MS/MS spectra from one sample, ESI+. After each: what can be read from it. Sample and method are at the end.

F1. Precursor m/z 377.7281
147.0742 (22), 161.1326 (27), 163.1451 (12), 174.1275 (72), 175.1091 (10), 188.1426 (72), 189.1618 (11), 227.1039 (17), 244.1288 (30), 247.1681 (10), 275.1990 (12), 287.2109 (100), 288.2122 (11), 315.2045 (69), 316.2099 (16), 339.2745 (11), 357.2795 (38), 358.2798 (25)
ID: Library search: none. No formula scored well. Small ions: 174.1275 C12H16N+, 161.1326 C12H17+. Eluted at 441 s.

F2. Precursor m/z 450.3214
133.1012 (19, C10H13+), 147.1165 (23, C11H15+), 149.1320 (19, C11H17+), 158.0809 (29, C7H12NO3+), 161.1313 (43, C12H17+), 175.1472 (40, C13H19+), 177.1264 (21, C12H17O+), 189.1624 (20, C14H21+), 201.1631 (39, C15H21+), 203.1395 (18), 211.1474 (17, C16H19+), 215.1784 (31, C16H23+), 321.2562 (63, C24H33+), 322.2597 (18), 339.2683 (100, C24H35O+), 340.2707 (21), 414.2997 (87, C26H40NO3+ (loss of 2 H2O)), 415.3018 (29)
ID: [M+H]+ of C26H43NO5; best candidate, uncertain: Glycoursodeoxycholic acid, CC(CCC(=O)NCC(=O)O)C1CCC2C3C(O)CC4CC(O)CCC4(C)C3CCC12C. Confidence 0.53. Eluted at 444 s.
Structure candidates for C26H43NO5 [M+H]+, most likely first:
  Glycoursodeoxycholic acid, CC(CCC(=O)NCC(=O)O)C1CCC2C3C(O)CC4CC(O)CCC4(C)C3CCC12C, p=53%
  glycodeoxycholic acid, CC(CCC(=O)NCC(=O)O)C1CCC2C3CCC4CC(O)CCC4(C)C3CC(O)C12C, p=3%
  something else, p=44%

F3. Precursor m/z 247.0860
127.0493 (3), 133.0815 (3), 148.0807 (4), 165.0686 (9, C13H9+ (loss of C3H2N2O)), 169.0788 (3), 192.0787 (4), 193.0875 (3), 201.0307 (3), 202.0643 (5, C15H8N+ (loss of CH3NO)), 202.1245 (4), 205.0865 (4), 218.0831 (16, C15H10N2+•), 219.0909 (44, C15H11N2+ (loss of CO)), 220.0877 (12), 229.0734 (6), 230.0823 (4), 245.0713 (3), 247.0844 (100, C16H11N2O+ precursor)
ID: Likely formula C16H10N2O ([M+H]+, ion C16H11N2O+). Confidence 0.83. Eluted at 433 s.
Structure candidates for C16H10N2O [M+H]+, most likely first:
  benzo[a]phenazin-5-ol, Oc1cc2nc3ccccc3nc2c2ccccc12, p=10%
  something else, p=90%

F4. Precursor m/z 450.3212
135.1161 (36, C10H15+), 145.1026 (26), 147.1171 (38, C11H15+), 158.0806 (34, C7H12NO3+), 161.1316 (59, C12H17+), 175.1494 (25), 177.1261 (35, C12H17O+), 185.1303 (24), 201.1633 (64, C15H21+), 211.1467 (31, C16H19+), 213.1631 (25, C16H21+), 215.1794 (38, C16H23+), 239.1791 (25, C18H23+), 321.2554 (69, C24H33+), 339.2668 (96, C24H35O+), 340.2706 (24), 414.2996 (100, C26H40NO3+ (loss of 2 H2O)), 415.3053 (35)
ID: [M+H]+ of C26H43NO5; best candidate, uncertain: Glycoursodeoxycholic acid, CC(CCC(=O)NCC(=O)O)C1CCC2C3C(O)CC4CC(O)CCC4(C)C3CCC12C. Confidence 0.53. Eluted at 446 s.
Structure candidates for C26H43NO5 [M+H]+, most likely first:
  Glycoursodeoxycholic acid, CC(CCC(=O)NCC(=O)O)C1CCC2C3C(O)CC4CC(O)CCC4(C)C3CCC12C, p=53%
  glycodeoxycholic acid, CC(CCC(=O)NCC(=O)O)C1CCC2C3CCC4CC(O)CCC4(C)C3CC(O)C12C, p=3%
  something else, p=44%

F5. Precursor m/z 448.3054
105.0708 (25), 133.0638 (34, C9H9O+), 145.1012 (25, C11H13+), 147.1154 (30, C11H15+), 159.1160 (61, C12H15+), 161.1322 (31, C12H17+), 173.1330 (33, C13H17+), 175.1099 (22), 185.1319 (35, C14H17+), 199.1473 (46, C15H19+), 213.1654 (31), 215.1815 (26), 319.2438 (36), 337.2497 (100, C24H33O+), 338.2558 (28), 355.2599 (59), 412.2842 (29, C26H38NO3+ (loss of 2 H2O)), 430.2960 (47, C26H40NO4+ (loss of H2O))
ID: Likely formula C26H41NO5 ([M+H]+, ion C26H42NO5+). Confidence 0.82. Eluted at 450 s.

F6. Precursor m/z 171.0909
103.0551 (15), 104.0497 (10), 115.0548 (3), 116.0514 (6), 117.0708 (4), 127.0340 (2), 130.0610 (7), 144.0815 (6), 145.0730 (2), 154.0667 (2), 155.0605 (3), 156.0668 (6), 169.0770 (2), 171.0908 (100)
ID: Ion formula C11H11N2+; adduct and structure open. This scan alone may not settle the call. Eluted at 425 s.

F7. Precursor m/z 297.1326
105.0707 (15), 116.0713 (6), 133.0644 (100, C9H9O+), 134.0679 (11), 137.0529 (7), 137.0749 (8), 137.0995 (7), 140.1119 (6), 143.0892 (7), 165.0656 (17), 179.1229 (6), 193.0824 (9), 195.1083 (7), 196.0100 (7), 197.0914 (10), 250.1305 (14), 251.1234 (6), 252.1359 (6)
ID: Tentative composition C15H21O6+. This scan alone may not settle the call. Confidence 0.80. Eluted at 438 s.

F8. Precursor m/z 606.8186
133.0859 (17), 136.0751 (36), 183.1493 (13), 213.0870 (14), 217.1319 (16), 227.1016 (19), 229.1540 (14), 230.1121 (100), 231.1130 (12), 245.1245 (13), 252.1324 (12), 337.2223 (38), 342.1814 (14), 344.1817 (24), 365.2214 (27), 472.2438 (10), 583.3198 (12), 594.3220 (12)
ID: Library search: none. No formula scored well. Small ions: 133.0859 C6H13O3+. Often a marker: 133.0859 (polyethylene glycol unit); isomers are possible. Eluted at 430 s.

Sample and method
Organism: Cutibacterium acnes
Instrument: maXis
Material: culture supernatant XAD16 extract
Strain: KPA171202
Method: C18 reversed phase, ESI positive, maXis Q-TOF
Medium: BHI liquid medium
Setting: anaerobic culture
Treatment: monoculture
Study: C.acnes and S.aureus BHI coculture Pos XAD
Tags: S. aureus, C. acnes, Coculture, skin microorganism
